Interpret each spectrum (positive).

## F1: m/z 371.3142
over 20%: 90.9772	101.0601 [C5H9O2+]	111.0443 [C6H7O2+]	129.0547 [C6H9O3+]	147.0650 [C6H11O4+]	327.2270
up to 20%: 83.0505 [C5H7O+]	85.0775	95.0869 [C7H11+]	97.1022	103.0764	112.0487	130.0588	130.1599	148.0704	179.0828	184.8897	325.2180
Annotation: Tentatively Di(2-ethylhexyl) adipate, CCCCC(CC)COC(=O)CCCCC(=O)OCC(CC)CCCC (C22H42O4, [M+H]+). Class: Fatty Acyls. Estimated probability 0.68. RT = 549 s.
Possible structures for C22H42O4 [M+H]+ (probability): 68% Di(2-ethylhexyl) adipate, CCCCC(CC)COC(=O)CCCCC(=O)OCC(CC)CCCC; 5% bis(2,2,4-trimethylpentyl) hexanedioate, CC(C)CC(C)(C)COC(=O)CCCCC(=O)OCC(C)(C)CC(C)C; 4% Dioctyl adipate, CCCCCCCCOC(=O)CCCCC(=O)OCCCCCCCC; 23% not listed

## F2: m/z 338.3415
over 20%: 81.0704 [C6H9+]	83.0861 [C6H11+]	95.0859 [C7H11+]	97.1016 [C7H13+]	109.1015 [C8H13+]	111.1171 [C8H15+]	121.1014 [C9H13+]	135.1168 [C10H15+]	149.1324 [C11H17+]	303.3043 [C22H39+]	321.3144 [C22H41O+]	338.3413 [precursor]
up to 20%: 85.1018 [C6H13+]	97.0663 [C6H9O+]	100.0760 [C5H10NO+]	107.0858 [C8H11+]	114.0916 [C6H12NO+]	123.1170 [C9H15+]
Annotation: C22H44NO+; most likely C22H43NO as [M+H]+. No structure assigned. Class: Fatty Acyls. Estimated probability 0.97. RT = 555 s

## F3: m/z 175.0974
over 20%: 82.0531	95.0608 [C5H7N2+]	128.1434	134.0713 [C7H8N3+]	135.0683 [C6H7N4+]	135.0807 [C7H9N3+•]	136.0760 [C6H8N4+•]	175.0976 [precursor]
up to 20%: 83.0861	93.0452 [C5H5N2+]	94.0530 [C5H6N2+•]	108.0560 [C5H6N3+]	109.0763 [C6H9N2+]	122.0713 [C6H8N3+]	129.1485	136.0881 [C7H10N3+]	148.0887 [C8H10N3+]	149.0840 [C7H9N4+]
Annotation: Best ion formula, uncertain: C9H11N4+. A better scan would help confirm this. Estimated probability 0.83. RT = 548 s

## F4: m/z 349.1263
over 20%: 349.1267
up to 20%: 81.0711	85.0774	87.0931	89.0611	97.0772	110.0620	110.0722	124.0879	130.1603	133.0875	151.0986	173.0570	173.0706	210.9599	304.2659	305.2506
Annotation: By mass alone: 130.1603 C8H20N+, 97.0772 C5H9N2+, 89.0611 C4H9O2+, 87.0931 C4H11N2+, 85.0774 C4H9N2+, 81.0711 C6H9+. No formula scored well. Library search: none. RT = 556 s

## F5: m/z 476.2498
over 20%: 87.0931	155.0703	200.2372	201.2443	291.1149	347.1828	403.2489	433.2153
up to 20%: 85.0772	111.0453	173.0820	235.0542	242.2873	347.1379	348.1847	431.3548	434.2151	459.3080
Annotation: By mass alone: 111.0453 C6H7O2+, 87.0931 C4H11N2+, 85.0772 C4H9N2+. No formula scored well. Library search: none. RT = 557 s

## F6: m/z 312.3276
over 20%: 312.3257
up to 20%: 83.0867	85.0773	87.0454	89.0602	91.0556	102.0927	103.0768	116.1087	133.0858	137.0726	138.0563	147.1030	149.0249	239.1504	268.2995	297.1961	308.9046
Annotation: C20H42NO+; most likely C20H41NO as [M+H]+. No structure assigned. RT = 556 s

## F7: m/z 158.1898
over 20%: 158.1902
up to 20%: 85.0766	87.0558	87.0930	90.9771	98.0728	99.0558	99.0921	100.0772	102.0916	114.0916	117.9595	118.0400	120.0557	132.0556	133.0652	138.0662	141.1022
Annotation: No formula scored well. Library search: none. RT = 548 s

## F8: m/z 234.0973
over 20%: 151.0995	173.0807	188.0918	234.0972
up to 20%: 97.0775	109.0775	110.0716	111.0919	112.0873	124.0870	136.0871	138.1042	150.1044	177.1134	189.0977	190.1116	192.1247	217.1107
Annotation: Mass differences fit CH2O2 to 188.0918. By mass alone: 136.0871 C7H10N3+, 111.0919 C6H11N2+, 109.0775 C6H9N2+, 97.0775 C5H9N2+. Ranked ion formulas (unconfirmed): C9H16NO6+ 0.36. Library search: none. RT = 551 s

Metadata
Sample origin: Homo sapiens
MS platform: Q Exactive
Preparation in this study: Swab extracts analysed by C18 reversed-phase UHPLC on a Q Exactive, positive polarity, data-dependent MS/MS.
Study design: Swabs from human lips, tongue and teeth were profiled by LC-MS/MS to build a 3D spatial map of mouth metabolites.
Material: mouth swab
Method: C18 RP-UHPLC, Q Exactive, positive mode
Title: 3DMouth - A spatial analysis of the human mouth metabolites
Tags: Human, Swab, Mouth, Teeth
MassIVE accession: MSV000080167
